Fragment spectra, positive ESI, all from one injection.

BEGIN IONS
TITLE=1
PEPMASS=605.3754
303.1911 100 C14H27N2O5+
177.0867 39 C6H13N2O4+
159.0762 31 C6H11N2O3+
131.0814 31 C5H11N2O2+
114.0548 23 C5H8NO2+
304.1949 13
127.1113 4 C8H15O+
END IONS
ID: Ion formula probably C28H53N4O10+. Class: Carboxylic acids and derivatives. Elutes at 7.1 min.

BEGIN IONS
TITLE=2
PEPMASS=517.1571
317.0530 100 C14H13N4OS2+
517.1573 67 C24H29N4O5S2+ (precursor)
181.0861 65 C10H13O3+
318.0556 15
302.0295 13 C15H12NO2S2+
254.0421 11 C10H12N3OS2+
232.0972 10 C13H14NO3+
182.0893 6
319.0504 6
END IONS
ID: Ion C24H29N4O5S2+, likely [M+H]+ of C24H28N4O5S2; structure open. Elutes at 7.4 min.

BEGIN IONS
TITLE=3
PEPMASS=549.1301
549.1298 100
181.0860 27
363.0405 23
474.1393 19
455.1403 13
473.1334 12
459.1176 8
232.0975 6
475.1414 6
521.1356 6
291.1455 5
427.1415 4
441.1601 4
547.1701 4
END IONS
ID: Losses from the precursor: CO to 521.1356. Elutes at 7.4 min.

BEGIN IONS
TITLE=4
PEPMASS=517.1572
317.0528 100 C14H13N4OS2+
517.1567 73 C24H29N4O5S2+ (precursor)
181.0860 68 C10H13O3+
318.0558 16
302.0294 15 C15H12NO2S2+
254.0420 12 C10H12N3OS2+
232.0970 10 C13H14NO3+
319.0497 6 C13H11N4O4S+
182.0898 6
END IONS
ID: Ion C24H29N4O5S2+, likely [M+H]+ of C24H28N4O5S2; structure open. Elutes at 7.4 min.

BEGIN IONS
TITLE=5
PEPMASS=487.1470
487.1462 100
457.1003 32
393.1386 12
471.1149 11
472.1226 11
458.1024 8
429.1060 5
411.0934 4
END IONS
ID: Ranked ion formulas (unconfirmed): C18H31O13S+ (score 0.09, explains 87%). Elutes at 7.2 min.

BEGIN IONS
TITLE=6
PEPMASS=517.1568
517.1576 100 C24H29N4O5S2+ (precursor)
317.0528 76 C14H13N4OS2+
181.0858 41 C10H13O3+
302.0291 16 C15H12NO2S2+
318.0551 16
254.0415 10 C10H12N3OS2+
232.0967 9 C13H14NO3+
485.1311 6 C23H25N4O4S2+ (CH4O lost)
319.0496 5 C13H11N4O4S+
182.0893 4
472.1229 4
487.1118 3
END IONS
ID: Ion formula probably C24H29N4O5S2+. Elutes at 7.1 min.

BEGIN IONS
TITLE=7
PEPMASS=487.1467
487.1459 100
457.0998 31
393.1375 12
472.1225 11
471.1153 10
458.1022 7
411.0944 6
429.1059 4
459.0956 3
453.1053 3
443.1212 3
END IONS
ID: Ranked ion formulas (unconfirmed): C18H31O13S+ (score 0.09, explains 84%). Elutes at 7.1 min.

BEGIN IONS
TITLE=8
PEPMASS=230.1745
230.1759 100 C12H24NO3+ (precursor)
86.0604 67 C4H8NO+
104.0710 40 C4H10NO2+
71.0495 16 C4H7O+
127.1118 9 C8H15O+
212.1653 4
109.1013 4 C8H13+
156.1393 3
END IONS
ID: Tentatively Gly-C10:0, CCCCCCCCCC(=O)NCC(=O)O or a related isomer (C12H23NO3, [M+H]+). Elutes at 8.0 min.
Structure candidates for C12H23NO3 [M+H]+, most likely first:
  23% GABA-C8:0, CCCCCCCC(=O)NCCCC(=O)O
  4% Gly-C10:0, CCCCCCCCCC(=O)NCC(=O)O
  73% none of these

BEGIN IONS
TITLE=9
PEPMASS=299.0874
215.0190 100 C9H11O2S2+ (C4H8N2 lost)
85.0758 94 C4H9N2+
123.0439 60 C7H7O2+
167.0158 54 C8H7O2S+
171.0472 35 C8H11O2S+
299.0872 34 C13H19N2O2S2+ (precursor)
139.0209 21 C7H7OS+
185.0087 15 C8H9OS2+
187.0242 13 C8H11OS2+
168.0218 12
250.0762 11 C12H14N2O2S+•
216.0220 10
170.0389 10
97.0757 10 C5H9N2+
END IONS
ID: Ion C13H19N2O2S2+, likely [M+H]+ of C13H18N2O2S2; structure open. Elutes at 8.6 min.

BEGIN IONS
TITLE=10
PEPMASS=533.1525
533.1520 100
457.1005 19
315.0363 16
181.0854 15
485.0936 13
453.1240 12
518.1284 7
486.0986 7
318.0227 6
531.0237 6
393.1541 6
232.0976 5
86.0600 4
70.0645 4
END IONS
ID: Small ions: 86.0600 C4H8NO+, 70.0645 C4H8N+. Possible markers: 70.0645 (proline immonium). Elutes at 6.8 min.

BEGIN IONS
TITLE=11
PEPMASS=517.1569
317.0524 100 C14H13N4OS2+
181.0857 66 C10H13O3+
517.1572 66 C24H29N4O5S2+ (precursor)
318.0553 15
302.0291 14 C15H12NO2S2+
232.0967 11 C13H14NO3+
254.0413 10 C10H12N3OS2+
182.0892 6
319.0491 5 C13H11N4O4S+
END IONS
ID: Ion C24H29N4O5S2+, likely [M+H]+ of C24H28N4O5S2; structure open. Elutes at 7.4 min.

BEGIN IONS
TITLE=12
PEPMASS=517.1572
517.1575 100 C24H29N4O5S2+ (precursor)
317.0524 79 C14H13N4OS2+
181.0857 41 C10H13O3+
302.0291 17 C15H12NO2S2+
318.0549 16
254.0414 10 C10H12N3OS2+
232.0967 9 C13H14NO3+
485.1313 6 C23H25N4O4S2+ (CH4O lost)
319.0490 5 C13H11N4O4S+
182.0893 4
472.1225 4
END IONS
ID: Ion formula probably C24H29N4O5S2+. Elutes at 6.9 min.

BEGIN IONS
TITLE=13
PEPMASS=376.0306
330.0254 100 C16H12NO3S2+ (CH2O2 lost)
376.0309 82 C17H14NO5S2+ (precursor)
358.0199 44 C17H12NO4S2+ (H2O lost)
302.0304 26 C15H12NO2S2+ (C2H2O3 lost)
283.0301 23 C15H9NO3S+•
331.0283 20
284.0370 16 C15H10NO3S+ (C2H4O2S lost)
312.0146 12 C16H10NO2S2+ (CH2O2 + H2O lost)
359.0239 9
256.0428 8 C14H10NO2S+
282.0229 8
332.0202 6
202.0319 5 C11H8NOS+
303.0324 5
END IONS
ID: Ion C17H14NO5S2+, likely [M+H]+ of C17H13NO5S2; structure open. Elutes at 7.8 min.

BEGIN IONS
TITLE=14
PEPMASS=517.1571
517.1562 100 C24H29N4O5S2+ (precursor)
317.0520 97
181.0856 47 C10H13O3+
302.0286 19 C13H10N4OS2+•
318.0545 17
254.0412 11 C10H12N3OS2+
232.0965 9 C13H14NO3+
319.0490 6 C13H11N4O4S+
485.1305 5 C23H25N4O4S2+ (CH4O lost)
182.0890 4
END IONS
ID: Ion formula probably C24H29N4O5S2+. Elutes at 6.9 min.

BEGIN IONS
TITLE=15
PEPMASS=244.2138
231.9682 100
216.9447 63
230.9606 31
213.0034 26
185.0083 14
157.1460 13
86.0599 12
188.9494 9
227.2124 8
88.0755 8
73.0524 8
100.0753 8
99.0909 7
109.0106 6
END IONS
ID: Small ions: 99.0909 C5H11N2+. Elutes at 9.0 min.

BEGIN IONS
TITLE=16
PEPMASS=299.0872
85.0757 100 C4H9N2+
215.0191 96 C9H11O2S2+ (C4H8N2 lost)
123.0436 62 C7H7O2+
167.0155 53 C8H7O2S+
171.0468 36 C8H11O2S+
299.0879 29 C13H19N2O2S2+ (precursor)
139.0209 20 C7H7OS+
187.0232 12
216.0232 11
170.0392 10 C8H10O2S+•
168.0208 10
111.0261 10 C6H7S+
97.0757 9 C5H9N2+
185.0081 7 C8H9OS2+
END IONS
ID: Ion C13H19N2O2S2+, likely [M+H]+ of C13H18N2O2S2; structure open. Elutes at 8.6 min.

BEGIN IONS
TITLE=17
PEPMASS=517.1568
517.1561 100 C24H29N4O5S2+ (precursor)
317.0520 97 C14H13N4OS2+
181.0855 54 C10H13O3+
302.0287 16 C13H10N4OS2+•
318.0551 14
254.0414 10 C10H12N3OS2+
232.0966 9 C13H14NO3+
182.0888 5
319.0487 5 C13H11N4O4S+
485.1312 4 C23H25N4O4S2+ (CH4O lost)
END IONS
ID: Ion C24H29N4O5S2+, likely [M+H]+ of C24H28N4O5S2; structure open. Elutes at 6.9 min.

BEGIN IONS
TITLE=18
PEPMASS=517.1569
517.1569 100 C24H29N4O5S2+ (precursor)
317.0524 81 C14H13N4OS2+
181.0857 41 C10H13O3+
302.0291 16 C15H12NO2S2+
318.0551 15
254.0415 10 C10H12N3OS2+
232.0967 9 C13H14NO3+
485.1312 5 C23H25N4O4S2+ (CH4O lost)
319.0493 5 C13H11N4O4S+
182.0895 4
END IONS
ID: Ion formula probably C24H29N4O5S2+. Elutes at 7.2 min.

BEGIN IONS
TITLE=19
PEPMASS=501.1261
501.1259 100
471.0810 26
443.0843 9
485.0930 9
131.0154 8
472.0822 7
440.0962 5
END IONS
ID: Ranked ion formulas (unconfirmed): C25H22N2NaO8+ (score 0.20, explains 72%). Elutes at 7.6 min.

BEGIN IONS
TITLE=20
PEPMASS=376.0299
330.0252 100 C16H12NO3S2+ (CH2O2 lost)
376.0308 98 C17H14NO5S2+ (precursor)
358.0200 54 C17H12NO4S2+ (H2O lost)
302.0307 29 C15H12NO2S2+ (C2H2O3 lost)
283.0308 24
331.0277 20
284.0368 18 C15H10NO3S+ (C2H4O2S lost)
312.0158 14
359.0241 12
256.0424 9 C14H10NO2S+
282.0215 7 C15H8NO3S+ (C2H6O2S lost)
313.0218 6
332.0187 5
316.9921 5 C15H9O4S2+ (C2H5NO lost)
END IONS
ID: Ion C17H14NO5S2+, likely [M+H]+ of C17H13NO5S2; structure open. Elutes at 7.8 min.

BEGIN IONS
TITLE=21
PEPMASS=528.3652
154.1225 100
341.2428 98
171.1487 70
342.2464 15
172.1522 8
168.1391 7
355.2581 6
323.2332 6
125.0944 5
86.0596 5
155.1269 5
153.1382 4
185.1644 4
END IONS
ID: Small ions: 171.1487 C9H19N2O+, 154.1225 C9H16NO+, 86.0596 C4H8NO+. Elutes at 7.3 min.

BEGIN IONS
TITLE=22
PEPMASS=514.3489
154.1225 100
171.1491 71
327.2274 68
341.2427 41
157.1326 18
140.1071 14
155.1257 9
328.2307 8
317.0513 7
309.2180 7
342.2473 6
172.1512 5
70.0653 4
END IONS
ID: Small ions: 171.1491 C9H19N2O+, 154.1225 C9H16NO+, 140.1071 C8H14NO+. Ranked ion formulas (unconfirmed): C26H48N3O7+ (score 0.09, explains 70%). Elutes at 6.9 min.

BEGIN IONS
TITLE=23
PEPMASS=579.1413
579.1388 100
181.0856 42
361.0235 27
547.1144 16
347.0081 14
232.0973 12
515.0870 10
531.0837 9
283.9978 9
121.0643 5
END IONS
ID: Losses from the precursor: CH4O to 547.1144. Small ions: 121.0643 C8H9O+. Elutes at 7.5 min.

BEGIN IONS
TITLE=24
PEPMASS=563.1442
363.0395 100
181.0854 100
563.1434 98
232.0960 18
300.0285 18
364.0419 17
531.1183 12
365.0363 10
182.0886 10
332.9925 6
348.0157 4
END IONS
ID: Losses from the precursor: CH4O to 531.1183. Elutes at 8.1 min.

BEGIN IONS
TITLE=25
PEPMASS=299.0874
85.0759 100 C4H9N2+
215.0193 97 C9H11O2S2+ (C4H8N2 lost)
123.0440 59 C7H7O2+
167.0159 58 C8H7O2S+
185.0089 33 C8H9OS2+
171.0472 32 C8H11O2S+
299.0877 28 C13H19N2O2S2+ (precursor)
139.0213 21 C7H7OS+
250.0765 20 C12H14N2O2S+•
109.0105 15 C6H5S+
213.0038 12 C9H9O2S2+ (C4H10N2 lost)
187.0243 12 C8H11OS2+
111.0258 11 C6H7S+
170.0395 10 C8H10O2S+•
END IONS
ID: Ion C13H19N2O2S2+, likely [M+H]+ of C13H18N2O2S2; structure open. Elutes at 8.5 min.

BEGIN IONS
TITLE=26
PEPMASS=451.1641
451.1641 100 C19H33O8P2+ (precursor)
175.0156 67 C6H8O4P+
331.1308 27
117.0100 24
395.1013 23 C15H25O8P2+ (C4H8 lost)
83.0492 21 C5H7O+
165.0309 17 C5H10O4P+
387.1915 14
181.0253 12 C5H10O5P+
275.0688 12
147.0207 12 C5H8O3P+
433.1554 11
227.0459 10 C10H12O4P+
231.0787 10 C10H16O4P+
END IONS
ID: Ion formula probably C19H33O8P2+. Elutes at 8.7 min.

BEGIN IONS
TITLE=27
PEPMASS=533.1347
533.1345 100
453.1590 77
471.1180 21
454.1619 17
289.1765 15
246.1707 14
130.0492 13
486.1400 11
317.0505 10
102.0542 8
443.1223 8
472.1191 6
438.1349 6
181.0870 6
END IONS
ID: Small ions: 130.0492 C5H8NO3+, 102.0542 C4H8NO2+. Ranked ion formulas (unconfirmed): C26H26N2NaO7S+ (score 0.18, explains 92%). Elutes at 7.6 min.

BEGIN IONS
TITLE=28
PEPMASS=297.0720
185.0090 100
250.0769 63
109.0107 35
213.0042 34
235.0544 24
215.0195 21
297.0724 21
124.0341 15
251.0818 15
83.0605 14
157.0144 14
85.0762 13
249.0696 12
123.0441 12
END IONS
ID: Losses from the precursor: CH4S to 249.0696. Ranked ion formulas (unconfirmed): C13H17N2O2S2+ (score 0.67, explains 83%). If right, neutral C13H16N2O2S2, [M+H]+. Assuming C13H17N2O2S2+: peaks explained: 249.0696 C12H13N2O2S+, 215.0195 C9H11O2S2+, 213.0042 C9H9O2S2+, 185.0090 C8H9OS2+, 157.0144 C7H9S2+, 123.0441 C7H7O2+, 109.0107 C6H5S+, 85.0762 C4H9N2+, 83.0605 C4H7N2+. Elutes at 8.5 min.

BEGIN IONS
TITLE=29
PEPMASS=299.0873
215.0195 100 C9H11O2S2+ (C4H8N2 lost)
85.0760 94 C4H9N2+
123.0441 58 C7H7O2+
167.0160 51 C8H7O2S+
171.0473 34 C8H11O2S+
299.0880 30 C13H19N2O2S2+ (precursor)
139.0211 20 C7H7OS+
187.0246 13 C8H11OS2+
216.0223 11
168.0224 10
111.0263 10 C6H7S+
170.0394 10
97.0764 8 C5H9N2+
124.0488 7
END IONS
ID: Ion C13H19N2O2S2+, likely [M+H]+ of C13H18N2O2S2; structure open. Elutes at 8.6 min.

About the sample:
Source: Burkholderia cenocepacia
MS platform: impact II
Medium: M9 minimal medium
Genotype: hmgA mutant (pyomelanin-producing)
Method: positive mode, impact II
Strain: K56-2
Extract: C18 SPE
Data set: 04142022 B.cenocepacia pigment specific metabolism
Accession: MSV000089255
